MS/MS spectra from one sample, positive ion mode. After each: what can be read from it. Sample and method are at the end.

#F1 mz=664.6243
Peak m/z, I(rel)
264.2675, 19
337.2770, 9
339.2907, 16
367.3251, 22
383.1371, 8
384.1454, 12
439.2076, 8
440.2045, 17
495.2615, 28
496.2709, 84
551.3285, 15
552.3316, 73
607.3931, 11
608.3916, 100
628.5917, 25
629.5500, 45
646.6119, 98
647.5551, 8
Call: Best ion formula, uncertain: C42H82NO4+. Observed at 8.2 min.

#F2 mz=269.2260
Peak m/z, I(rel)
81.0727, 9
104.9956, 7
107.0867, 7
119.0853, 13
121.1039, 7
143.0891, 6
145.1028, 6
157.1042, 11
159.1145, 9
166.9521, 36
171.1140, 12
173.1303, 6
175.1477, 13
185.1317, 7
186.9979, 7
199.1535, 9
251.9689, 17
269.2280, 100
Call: Best ion formula, uncertain: C20H29+. Observed at 9.1 min.

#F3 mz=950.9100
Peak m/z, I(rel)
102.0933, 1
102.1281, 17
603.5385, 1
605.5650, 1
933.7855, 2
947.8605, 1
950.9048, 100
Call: Best ion formula, uncertain: C60H120NO6+. Estimated probability 0.73. Observed at 10.9 min.

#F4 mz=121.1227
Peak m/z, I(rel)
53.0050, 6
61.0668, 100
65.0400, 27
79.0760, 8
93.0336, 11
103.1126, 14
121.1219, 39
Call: Best ion formula, uncertain: C6H17O2+. Observed at 11.6 min.

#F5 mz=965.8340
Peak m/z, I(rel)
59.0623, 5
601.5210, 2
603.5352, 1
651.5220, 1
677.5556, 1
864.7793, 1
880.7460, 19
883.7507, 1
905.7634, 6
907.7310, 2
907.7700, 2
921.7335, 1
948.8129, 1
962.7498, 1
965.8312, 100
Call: Best ion formula, uncertain: C61H109N2O6+. Another ion of the same compound would help confirm this. Estimated probability 0.63. Observed at 10.4 min.
Peaks:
- 965.8312 C61H109N2O6+ precursor
- 907.7700 C59H103O6+ (C2H6N2 lost)
- 864.7793 C57H102NO4+
- 603.5352 C39H71O4+

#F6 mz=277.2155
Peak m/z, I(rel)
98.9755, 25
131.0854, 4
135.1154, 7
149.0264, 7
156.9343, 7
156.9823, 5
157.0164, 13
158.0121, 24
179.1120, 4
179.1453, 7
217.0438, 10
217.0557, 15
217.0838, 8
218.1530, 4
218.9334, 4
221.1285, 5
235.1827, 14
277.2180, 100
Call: By mass alone: 131.0854 C10H11+. No formula scored well. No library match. Observed at 9.4 min.

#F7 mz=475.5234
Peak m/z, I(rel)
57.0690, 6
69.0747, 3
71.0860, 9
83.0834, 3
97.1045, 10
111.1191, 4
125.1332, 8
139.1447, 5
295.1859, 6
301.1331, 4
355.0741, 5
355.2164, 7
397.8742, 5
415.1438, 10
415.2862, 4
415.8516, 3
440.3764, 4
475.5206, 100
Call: By mass alone: 125.1332 C9H17+, 71.0860 C5H11+, 57.0690 C4H9+. No formula scored well. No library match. Observed at 11.7 min.

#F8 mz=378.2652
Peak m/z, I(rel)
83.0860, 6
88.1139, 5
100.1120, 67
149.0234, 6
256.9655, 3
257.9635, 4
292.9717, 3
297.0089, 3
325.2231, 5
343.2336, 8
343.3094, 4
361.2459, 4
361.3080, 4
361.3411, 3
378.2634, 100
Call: By mass alone: 100.1120 C6H14N+, 83.0860 C6H11+. Tentative formulas, best first: C22H36NO4+ (41% of fragment height). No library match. Observed at 11.8 min.

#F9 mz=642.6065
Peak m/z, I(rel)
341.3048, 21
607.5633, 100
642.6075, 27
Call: Best ion formula, uncertain: C39H80NO5+. Observed at 8.9 min.
Peaks:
- 642.6075 C39H80NO5+ precursor
- 607.5633 C39H75O4+ (H2O + NH3 lost)
- 341.3048 C21H41O3+

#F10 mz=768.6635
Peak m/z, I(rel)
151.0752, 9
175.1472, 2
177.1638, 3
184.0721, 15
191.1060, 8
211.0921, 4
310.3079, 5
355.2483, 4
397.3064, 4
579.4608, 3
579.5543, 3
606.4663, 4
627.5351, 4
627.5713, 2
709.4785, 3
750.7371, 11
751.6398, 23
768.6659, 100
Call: Neutral losses: NH3 to 751.6398. No formula scored well. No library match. Observed at 9.5 min.

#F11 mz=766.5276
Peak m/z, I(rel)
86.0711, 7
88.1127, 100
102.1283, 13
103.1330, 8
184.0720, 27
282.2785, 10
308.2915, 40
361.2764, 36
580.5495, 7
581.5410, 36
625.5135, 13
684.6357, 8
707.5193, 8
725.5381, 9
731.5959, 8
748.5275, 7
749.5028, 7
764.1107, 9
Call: By mass alone: 102.1283 C6H16N+, 88.1127 C5H14N+. No formula scored well. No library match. Observed at 8.7 min.

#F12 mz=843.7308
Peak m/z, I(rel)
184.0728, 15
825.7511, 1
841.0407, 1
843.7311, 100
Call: The ion is C49H100N2O6P+. Class: Sphingolipids. Estimated probability 0.96. Observed at 8.8 min.
Peaks:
- 843.7311 C49H100N2O6P+ precursor
- 184.0728 C5H15NO4P+

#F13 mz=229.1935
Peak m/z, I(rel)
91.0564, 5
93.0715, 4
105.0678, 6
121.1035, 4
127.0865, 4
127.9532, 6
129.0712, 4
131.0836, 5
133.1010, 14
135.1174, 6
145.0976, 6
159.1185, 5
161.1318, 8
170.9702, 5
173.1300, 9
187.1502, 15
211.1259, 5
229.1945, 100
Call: Best ion formula, uncertain: C17H25+. The call may need more than this one scan. Observed at 10.9 min.

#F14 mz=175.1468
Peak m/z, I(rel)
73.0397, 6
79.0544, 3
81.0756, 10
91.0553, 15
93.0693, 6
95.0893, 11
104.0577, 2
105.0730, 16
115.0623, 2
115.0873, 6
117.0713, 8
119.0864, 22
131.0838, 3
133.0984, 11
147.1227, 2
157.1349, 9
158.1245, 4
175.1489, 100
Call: Best ion formula, uncertain: C13H19+. Possibly formed in the source. Observed at 10.9 min.

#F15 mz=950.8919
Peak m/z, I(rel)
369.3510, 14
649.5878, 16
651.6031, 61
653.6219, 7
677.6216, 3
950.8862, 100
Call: Best ion formula, uncertain: C63H116NO4+. Estimated probability 0.53. Observed at 11.7 min.
Peaks:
- 950.8862 C63H116NO4+ precursor
- 677.6216 C47H81O2+
- 653.6219 C45H81O2+
- 651.6031 C45H79O2+
- 649.5878 C45H77O2+
- 369.3510 C27H45+
Candidates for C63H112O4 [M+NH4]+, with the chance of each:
- 11% CCCCCCCCC=CCCCCCCCC(=O)OC(CCCCCC)CCCCCCCCCCC(=O)OC1CCC2(C)C(=CCC3C2CCC2(C)C(C(C)CCCC(C)C)CCC32)C1 (in silico)
- 89% something else

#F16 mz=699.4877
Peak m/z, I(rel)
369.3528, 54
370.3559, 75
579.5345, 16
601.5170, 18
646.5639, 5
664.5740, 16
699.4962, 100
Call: Probably PA 34:0, C37H73O8P, as [M+Na]+. Estimated probability 0.82. Observed at 8.7 min.
Peaks:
- 699.4962 C37H73NaO8P+ precursor
- 601.5170 C37H70NaO4+ (H3PO4 lost)
- 579.5345 C35H72NaO4+
- 369.3528 C27H45+

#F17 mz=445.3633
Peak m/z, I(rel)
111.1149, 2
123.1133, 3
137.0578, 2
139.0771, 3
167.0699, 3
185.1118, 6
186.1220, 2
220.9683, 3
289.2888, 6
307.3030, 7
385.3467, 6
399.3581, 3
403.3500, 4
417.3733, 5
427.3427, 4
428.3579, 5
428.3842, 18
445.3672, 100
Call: Neutral losses: CH2O2 to 399.3581. No formula scored well. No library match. Observed at 11.3 min.

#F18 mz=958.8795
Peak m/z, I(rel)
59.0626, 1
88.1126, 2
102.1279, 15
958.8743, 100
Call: Best ion formula, uncertain: C61H116NO6+. Estimated probability 0.59. Observed at 10.4 min.

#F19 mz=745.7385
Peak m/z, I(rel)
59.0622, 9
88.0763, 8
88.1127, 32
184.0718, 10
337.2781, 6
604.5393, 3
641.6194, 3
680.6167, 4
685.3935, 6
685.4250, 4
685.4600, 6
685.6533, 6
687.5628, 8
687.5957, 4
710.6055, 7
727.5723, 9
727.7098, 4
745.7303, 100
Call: By mass alone: 88.1127 C5H14N+, 88.0763 C4H10NO+. No formula scored well. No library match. Observed at 9.3 min.

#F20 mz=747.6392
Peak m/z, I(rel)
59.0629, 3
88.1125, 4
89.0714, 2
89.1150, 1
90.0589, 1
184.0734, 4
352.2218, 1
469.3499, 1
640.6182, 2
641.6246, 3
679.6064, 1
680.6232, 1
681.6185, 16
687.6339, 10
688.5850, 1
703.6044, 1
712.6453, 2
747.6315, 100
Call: By mass alone: 89.0714 C3H9N2O+, 88.1125 C5H14N+. No formula scored well. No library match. Observed at 9.2 min.

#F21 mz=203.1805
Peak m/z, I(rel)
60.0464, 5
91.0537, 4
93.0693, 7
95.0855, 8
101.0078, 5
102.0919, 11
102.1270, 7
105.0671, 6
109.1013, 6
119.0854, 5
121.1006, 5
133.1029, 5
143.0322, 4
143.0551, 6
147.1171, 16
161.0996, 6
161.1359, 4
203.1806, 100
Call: Best ion formula, uncertain: C15H23+. The call may need more than this one scan. Observed at 10.9 min.

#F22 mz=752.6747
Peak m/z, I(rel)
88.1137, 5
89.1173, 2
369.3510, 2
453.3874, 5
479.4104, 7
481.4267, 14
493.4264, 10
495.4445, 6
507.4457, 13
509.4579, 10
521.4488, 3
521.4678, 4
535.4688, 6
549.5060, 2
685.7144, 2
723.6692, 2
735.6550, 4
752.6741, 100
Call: The ion is C46H90NO6+. A better scan would help confirm this. Estimated probability 0.97. Observed at 9.6 min.
Peaks:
- 752.6741 C46H90NO6+ precursor
- 535.4688 C34H63O4+
- 509.4579 C32H61O4+
- 493.4264 C31H57O4+
- 481.4267 C30H57O4+
- 479.4104 C30H55O4+
- 369.3510 C27H45+

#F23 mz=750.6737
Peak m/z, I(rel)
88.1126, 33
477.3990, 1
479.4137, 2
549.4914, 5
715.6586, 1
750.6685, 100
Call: By mass alone: 88.1126 C5H14N+. Tentative formulas, best first: C50H88NO3+ (100% of fragment height). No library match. Observed at 9.4 min.

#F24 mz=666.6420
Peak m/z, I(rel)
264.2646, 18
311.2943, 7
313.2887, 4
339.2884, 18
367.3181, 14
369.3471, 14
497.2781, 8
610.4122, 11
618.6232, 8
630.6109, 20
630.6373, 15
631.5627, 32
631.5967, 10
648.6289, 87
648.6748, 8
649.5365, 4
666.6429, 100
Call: Probably Cer 42:1;O3, C42H83NO4, as [M+H]+. Observed at 8.7 min.

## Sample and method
Sample origin: Homo sapiens
Study design: Plasma from bariatric weight loss clinic patients with different glycemic status (normoglycemic, pre-diabetic, diabetic) and with or without neuropathy was profiled by untargeted metabolomics. The design allows comparing glycemic groups and neuropathy status.
This injection: material: plasma; neuropathy: present; clinical group: diabetic; method: reversed-phase LC-MS positive mode QTOF
Dataset: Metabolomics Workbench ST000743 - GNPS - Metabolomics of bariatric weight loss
Keywords: Metabolomics Workbench, ST000743, MS analysis
Repository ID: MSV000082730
